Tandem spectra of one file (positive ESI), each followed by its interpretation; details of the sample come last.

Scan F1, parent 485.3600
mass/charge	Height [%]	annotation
102.0914	84.7	C5H12NO+
123.1166	3.5	C9H15+
184.1694	48.3	C11H22NO+
202.1078	3.9	C9H16NO4+
225.1096	13.0	C7H17N2O6+
283.1525	16.1	C15H23O5+
302.1953	6.9	C15H28NO5+
323.0115	3.7
344.3458	3.6
385.2718	5.2
485.3588	100.0	precursor
Assignment: Tentatively CC1(C)CC(OC(=O)CCC(=O)OC2CC(C)(C)N(CCO)C(C)(C)C2)CC(C)(C)N1CCO or a related isomer (C26H48N2O6, [M+H]+). (p = 0.52). tR 1.3 min.
Structure candidates for C26H48N2O6 [M+H]+, most likely first: CC1(C)CC(OC(=O)CCC(=O)OC2CC(C)(C)N(CCO)C(C)(C)C2)CC(C)(C)N1CCO 0.39 | CCON1C(C)(C)CC(OC(=O)CCC(=O)OC2CC(C)(C)N(OCC)C(C)(C)C2)CC1(C)C 0.06 | none of these 0.55

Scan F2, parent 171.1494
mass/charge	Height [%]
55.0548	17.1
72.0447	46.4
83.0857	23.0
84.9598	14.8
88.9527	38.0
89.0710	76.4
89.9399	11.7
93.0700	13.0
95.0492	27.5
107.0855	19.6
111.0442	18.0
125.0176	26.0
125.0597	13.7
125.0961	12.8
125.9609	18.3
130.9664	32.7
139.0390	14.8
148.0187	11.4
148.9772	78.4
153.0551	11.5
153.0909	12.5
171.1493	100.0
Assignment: Best ion formula, uncertain: C9H19N2O+. Much of the strong signal is not assigned to this ion. tR 1.3 min.

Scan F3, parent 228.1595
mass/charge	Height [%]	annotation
71.0497	9.9	C4H7O+
81.0700	11.1	C6H9+
95.0493	10.7	C6H7O+
95.0857	12.1	C7H11+
99.0441	12.0	C5H7O2+
100.1121	10.2
107.0855	12.7	C8H11+
109.0651	22.1	C7H9O+
109.1013	14.3	C8H13+
116.0706	9.2
121.1013	8.3
123.0806	100.0
127.0753	8.6	C7H11O2+
149.0966	10.6	C10H13O+ (C2H9NO2 lost)
151.0751	14.3	C9H11O2+ (C3H11NO lost)
163.9406	22.4
165.0913	86.7	C10H13O2+ (C2H9NO lost)
167.0706	12.3
181.9507	11.2
183.1016	24.2	C10H15O3+ (C2H7N lost)
191.1072	9.9
193.0858	11.7
Assignment: Likely formula C12H18O3 ([M+NH4]+, ion C12H22NO3+). (p = 0.77). tR 1.4 min.
Structure candidates for C12H18O3 [M+NH4]+, most likely first: Jasmonic acid, CCC=CCC1C(=O)CCC1CC(=O)O 0.10 | none of these 0.90

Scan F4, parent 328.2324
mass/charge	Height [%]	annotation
75.9746	4.1
89.0598	86.4	C4H9O2+
98.9848	4.7
123.0712	4.6
133.0861	68.0
177.1125	23.6	C8H17O4+
188.8919	4.5
195.1221	5.9	C8H19O5+
201.0437	4.9
237.0828	4.8
241.0740	6.1
259.0851	7.1
281.9749	6.1
283.1751	100.0	C12H27O7+ (C2H7N lost)
Assignment: [M+NH4]+ of C14H30O7; best candidate, uncertain: CCOCCOCCOCCOCCOCCOCCO. (p = 0.62). tR 1.4 min.
Structure candidates for C14H30O7 [M+NH4]+, most likely first: CCOCCOCCOCCOCCOCCOCCO 0.62 | none of these 0.38

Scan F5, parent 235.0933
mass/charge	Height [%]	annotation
57.0705	17.8	C4H9+
84.9600	44.8
93.0699	10.4	C7H9+
95.0492	11.3	C6H7O+
107.0857	11.5	C8H11+
111.0804	33.6	C7H11O+
135.0801	12.5	C9H11O+
137.0604	10.5	C8H9O2+ (C3H7NaO2 lost)
149.0607	9.9	C9H9O2+ (C2H7NaO2 lost)
153.0911	13.5	C9H13O2+ (C2H3NaO2 lost)
163.0756	9.6	C10H11O2+ (CH5NaO2 lost)
179.1068	37.5
181.0863	20.0	C10H13O3+ (CH3NaO lost)
188.9249	16.5
189.0441	11.0
193.9299	38.2
199.0962	18.0	C10H15O4+ (CHNa lost)
210.9499	13.4
211.9416	17.5
212.9148	9.8
213.0442	10.9
235.0934	100.0	precursor
Assignment: Likely formula C11H16O4 ([M+Na]+, ion C11H16NaO4+). This scan alone may not settle the call. (p = 0.85). tR 1.4 min.

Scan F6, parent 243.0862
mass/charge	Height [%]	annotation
95.0492	38.8	C6H7O+
99.0440	16.0	C5H7O2+
102.0915	28.8
109.0650	23.6	C7H9O+
123.0442	12.4	C7H7O2+
123.0804	18.9
123.1168	11.8
137.0600	13.5	C8H9O2+
140.0468	53.2	C7H8O3+•
149.0964	24.3
153.0912	15.6	C9H13O2+ (C2H2O4 lost)
155.0704	100.0	C8H11O3+ (C3H4O3 lost)
165.0547	19.4	C9H9O3+ (C2H6O3 lost)
179.0703	11.7	C10H11O3+ (CH2O2 + H2O lost)
181.0497	61.1	C9H9O4+ (C2H6O2 lost)
193.0496	30.2	C10H9O4+ (CH6O2 lost)
193.1387	11.7
195.0656	12.1	C10H11O4+ (CH4O2 lost)
207.0653	27.0	C11H11O4+ (2 H2O lost)
207.1379	17.2
225.0760	26.3	C11H13O5+ (H2O lost)
243.0861	15.4	precursor
Assignment: [M+H]+ of C11H14O6; best candidate, uncertain: 2,3-dihydroxy-1-(4-hydroxy-3,5-dimethoxyphenyl)propan-1-one, COc1cc(C(=O)C(O)CO)cc(OC)c1O. (p = 0.59). tR 1.4 min.
Structure candidates for C11H14O6 [M+H]+, most likely first: 2,3-dihydroxy-1-(4-hydroxy-3,5-dimethoxyphenyl)propan-1-one, COc1cc(C(=O)C(O)CO)cc(OC)c1O 0.59 | methyl 2-hydroxy-2-(4-hydroxy-3,5-dimethoxyphenyl)acetate, COC(=O)C(O)c1cc(OC)c(O)c(OC)c1 0.03 | none of these 0.38

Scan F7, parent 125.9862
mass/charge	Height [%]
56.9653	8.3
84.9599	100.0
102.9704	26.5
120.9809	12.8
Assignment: Likely calcium adduct ion: CaC3H4NO2+. (p = 0.65). tR 1.4 min.

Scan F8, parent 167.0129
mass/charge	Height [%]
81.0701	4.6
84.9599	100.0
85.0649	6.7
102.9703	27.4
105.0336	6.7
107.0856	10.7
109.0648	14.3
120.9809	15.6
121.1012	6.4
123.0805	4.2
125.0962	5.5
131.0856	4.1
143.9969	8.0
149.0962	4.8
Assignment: Likely inorganic or metal-containing ion. (p = 0.80). tR 1.4 min.

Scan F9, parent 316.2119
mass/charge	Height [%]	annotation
84.0809	3.7	C5H10N+
85.0649	6.5	C5H9O+
87.0442	10.2	C4H7O2+
99.0440	5.2	C5H7O2+
102.0915	7.9	C5H12NO+
115.0387	5.3	C5H7O3+
123.1169	5.9	C9H15+
159.0654	19.5	C7H11O4+
176.0919	21.7	C7H14NO4+
216.1233	87.9	C10H18NO4+
217.1259	3.6
316.2117	100.0	precursor
Assignment: [M+H]+ of C16H29NO5; best candidate, uncertain: COC(=O)CCC(=O)OCCN1C(C)(C)CC(O)CC1(C)C. (p = 0.65). tR 1.4 min.
Structure candidates for C16H29NO5 [M+H]+, most likely first: COC(=O)CCC(=O)OCCN1C(C)(C)CC(O)CC1(C)C 0.65 | C=C(CC(=O)OC)OOCCN1C(C)(C)CC(O)CC1(C)C 0.06 | COC(=O)CCC(=O)OCCN1C(C)(C)CCC(O)C1(C)C 0.03 | none of these 0.26

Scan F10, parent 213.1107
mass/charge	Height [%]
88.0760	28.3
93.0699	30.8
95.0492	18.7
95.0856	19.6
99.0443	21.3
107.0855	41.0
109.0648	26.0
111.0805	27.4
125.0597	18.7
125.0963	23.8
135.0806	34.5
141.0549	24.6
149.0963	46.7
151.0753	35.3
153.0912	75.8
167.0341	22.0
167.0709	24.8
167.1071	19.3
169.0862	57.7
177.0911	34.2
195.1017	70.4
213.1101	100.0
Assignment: Small ions: 107.0855 C8H11+, 95.0856 C7H11+, 93.0699 C7H9+, 88.0760 C4H10NO+. tR 1.4 min.

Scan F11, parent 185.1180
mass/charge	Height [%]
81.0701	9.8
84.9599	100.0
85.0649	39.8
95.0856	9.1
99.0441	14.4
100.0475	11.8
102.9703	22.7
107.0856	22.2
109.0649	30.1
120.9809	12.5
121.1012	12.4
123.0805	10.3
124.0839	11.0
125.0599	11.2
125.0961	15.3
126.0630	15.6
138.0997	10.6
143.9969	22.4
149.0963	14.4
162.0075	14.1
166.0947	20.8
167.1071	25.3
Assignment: Likely formula C10H16O3 ([M+H]+, ion C10H17O3+). Much of the strong signal is not assigned to this ion. tR 1.5 min.

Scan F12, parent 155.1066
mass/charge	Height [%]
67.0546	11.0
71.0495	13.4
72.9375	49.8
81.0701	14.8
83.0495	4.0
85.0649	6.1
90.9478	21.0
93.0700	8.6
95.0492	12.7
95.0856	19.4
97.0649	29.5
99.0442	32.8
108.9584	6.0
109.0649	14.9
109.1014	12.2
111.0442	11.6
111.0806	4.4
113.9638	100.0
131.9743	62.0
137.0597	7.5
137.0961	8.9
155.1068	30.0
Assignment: Likely formula C9H14O2 ([M+H]+, ion C9H15O2+). Much of the strong signal is not assigned to this ion. tR 1.5 min.

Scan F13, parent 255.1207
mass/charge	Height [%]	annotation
84.9601	12.7
87.0443	6.1	C4H7O2+
89.0599	11.5	C4H9O2+
93.0700	7.2	C7H9+
95.0856	8.2	C7H11+
99.0440	6.6	C5H7O2+
109.0648	6.2	C7H9O+
111.0803	5.8	C7H11O+
121.1012	6.4
125.0596	6.3	C7H9O2+
133.0858	8.9
151.0394	9.8
176.9392	10.1
204.9329	10.1
213.9232	6.6
219.1023	7.5
219.1238	8.2	C10H19O5+ (CHNa lost)
232.9284	26.1
237.1108	8.6	C11H18NaO4+ (H2O lost)
237.1493	5.8
250.9393	13.8
255.1205	100.0	precursor
Assignment: Likely formula C11H20O5 ([M+Na]+, ion C11H20NaO5+). (p = 0.77). tR 1.5 min.

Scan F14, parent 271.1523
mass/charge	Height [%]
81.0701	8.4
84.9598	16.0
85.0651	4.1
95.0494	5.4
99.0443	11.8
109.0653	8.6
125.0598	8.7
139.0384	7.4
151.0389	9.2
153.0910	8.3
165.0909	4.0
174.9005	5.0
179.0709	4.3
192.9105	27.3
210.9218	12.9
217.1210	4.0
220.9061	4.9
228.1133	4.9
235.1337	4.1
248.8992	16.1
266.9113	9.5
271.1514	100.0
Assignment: Precursor loses 3 H2O to 217.1210. Small ions: 81.0701 C6H9+. tR 1.6 min.

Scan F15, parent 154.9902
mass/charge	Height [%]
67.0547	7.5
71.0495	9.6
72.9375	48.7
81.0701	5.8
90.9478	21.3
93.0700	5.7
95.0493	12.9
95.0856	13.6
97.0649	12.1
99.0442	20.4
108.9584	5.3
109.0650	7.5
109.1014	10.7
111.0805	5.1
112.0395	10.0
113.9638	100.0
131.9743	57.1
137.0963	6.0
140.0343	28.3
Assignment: Likely iron adduct ion: FeC4H7N2O+. (p = 0.93). tR 1.6 min.

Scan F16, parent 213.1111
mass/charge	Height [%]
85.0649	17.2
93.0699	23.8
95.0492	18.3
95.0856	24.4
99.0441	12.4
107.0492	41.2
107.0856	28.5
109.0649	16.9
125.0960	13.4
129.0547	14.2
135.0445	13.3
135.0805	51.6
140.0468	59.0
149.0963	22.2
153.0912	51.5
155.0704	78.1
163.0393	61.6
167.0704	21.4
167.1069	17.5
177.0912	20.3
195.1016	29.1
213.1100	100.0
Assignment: Precursor loses H2O to 195.1016, C2H6O to 167.0704, C2H4O2 to 153.0912, CH2O2 + H2O to 149.0963. Small ions: 107.0856 C8H11+, 95.0856 C7H11+, 93.0699 C7H9+. tR 1.6 min.

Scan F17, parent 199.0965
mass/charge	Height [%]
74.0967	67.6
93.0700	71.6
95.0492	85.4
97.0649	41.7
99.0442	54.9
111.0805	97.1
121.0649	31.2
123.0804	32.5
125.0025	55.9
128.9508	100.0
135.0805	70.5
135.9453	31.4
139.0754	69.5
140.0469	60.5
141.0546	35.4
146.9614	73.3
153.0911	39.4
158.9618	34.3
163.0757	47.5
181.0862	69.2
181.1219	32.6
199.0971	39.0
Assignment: Precursor loses H2O to 181.0862, 2 H2O to 163.0757, C2H4O2 to 139.0754, CH2O2 + H2O to 135.0805. Small ions: 93.0700 C7H9+. tR 1.6 min.

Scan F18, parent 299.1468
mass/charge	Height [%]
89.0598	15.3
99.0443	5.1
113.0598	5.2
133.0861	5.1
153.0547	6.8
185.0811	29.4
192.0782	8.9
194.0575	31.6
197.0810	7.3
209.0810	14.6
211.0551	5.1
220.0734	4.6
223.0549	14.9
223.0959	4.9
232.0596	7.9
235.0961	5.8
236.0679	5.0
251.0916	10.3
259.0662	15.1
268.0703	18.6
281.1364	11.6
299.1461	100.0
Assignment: The ion is C13H24NaO6+. This scan alone may not settle the call. tR 1.8 min.

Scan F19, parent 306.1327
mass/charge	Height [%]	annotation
70.0655	5.2	C4H8N+
116.0707	17.2	C5H10NO2+
131.0494	4.8	C9H7O+
133.0648	2.5	C9H9O+
137.0598	3.1	C8H9O2+
161.0599	11.0	C10H9O2+
167.0704	6.4	C9H11O3+
173.0599	3.0	C11H9O2+
176.0472	2.9
191.0704	55.0	C11H11O3+
192.0744	2.5
193.0861	3.7	C11H13O3+
306.1332	100.0	precursor
Assignment: Best ion formula, uncertain: C16H20NO5+. (p = 0.64). tR 1.8 min.

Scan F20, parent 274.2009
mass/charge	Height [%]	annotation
58.0657	15.6
74.0604	22.8
84.9598	9.1
95.0492	41.2	C6H7O+
99.0441	39.4	C5H7O2+
101.0597	11.5	C5H9O2+
109.0648	25.0	C7H9O+
133.1010	8.5
135.0805	17.0	C9H11O+
151.1121	18.3
153.0912	100.0
169.1226	21.5	C10H17O2+
175.1119	8.3	C12H15O+ (C2H13NO3 lost)
193.1228	18.5	C12H17O2+ (C2H11NO2 lost)
210.9511	9.1
211.1331	75.1	C12H19O3+ (C2H9NO lost)
221.1175	7.8
229.1429	9.7	C12H21O4+ (C2H7N lost)
232.9289	29.7
239.1274	10.4
250.9389	23.5
274.2000	27.2	precursor
Assignment: Best ion formula, uncertain: C14H28NO4+. (p = 0.81). tR 1.8 min.

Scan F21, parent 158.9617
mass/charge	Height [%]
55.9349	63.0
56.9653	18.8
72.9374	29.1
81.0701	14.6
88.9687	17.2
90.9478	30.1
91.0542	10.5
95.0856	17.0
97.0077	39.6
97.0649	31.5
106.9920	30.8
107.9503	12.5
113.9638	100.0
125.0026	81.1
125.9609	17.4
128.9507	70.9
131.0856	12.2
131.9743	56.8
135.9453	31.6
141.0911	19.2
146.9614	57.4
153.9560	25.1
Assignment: Likely iron adduct ion: FeC3H5NO3+. (p = 0.97). tR 1.9 min.

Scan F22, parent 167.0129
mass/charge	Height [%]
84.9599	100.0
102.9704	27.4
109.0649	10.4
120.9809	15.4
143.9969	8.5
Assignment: Likely inorganic or metal-containing ion. (p = 0.80). tR 2.0 min.

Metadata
Species: Homo sapiens
Instrument: Q Exactive
Clinical group: healthy
Extract: ethanol-water (9:1)
Method: C18 positive ESI, Q Exactive
Material: nasal cavity
Title: Amerindians UrbanizationGradient
Keywords: feces, urine, skin, urban
Repository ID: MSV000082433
